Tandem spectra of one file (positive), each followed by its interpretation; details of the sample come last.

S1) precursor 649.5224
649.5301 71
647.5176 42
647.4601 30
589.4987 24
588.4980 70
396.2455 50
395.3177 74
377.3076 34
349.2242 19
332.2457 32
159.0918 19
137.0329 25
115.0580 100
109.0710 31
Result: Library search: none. No confident formula. By mass alone: 159.0918 C10H11N2+. Commonly read as 159.0918 (tryptophan immonium), though other structures fit. Elutes at 624 s.

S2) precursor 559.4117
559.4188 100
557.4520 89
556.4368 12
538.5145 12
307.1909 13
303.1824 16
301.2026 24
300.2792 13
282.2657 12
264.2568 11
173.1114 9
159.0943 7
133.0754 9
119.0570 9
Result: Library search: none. No confident formula. Elutes at 608 s.

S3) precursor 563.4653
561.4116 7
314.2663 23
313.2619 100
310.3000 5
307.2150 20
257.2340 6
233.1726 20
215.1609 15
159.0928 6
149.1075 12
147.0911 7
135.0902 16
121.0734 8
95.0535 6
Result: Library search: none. Ranked ion formulas (unconfirmed): C30H63N2O7+ (score 0.27, explains 38%). By mass alone: 149.1075 C9H13N2+. Elutes at 574 s.

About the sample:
Organism: Lobophytum sp.
MS platform: maXis
Material: soft coral extract
Project: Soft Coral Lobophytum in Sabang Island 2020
Tags: Soft Coral, Diterpene, Cembranoids
Repository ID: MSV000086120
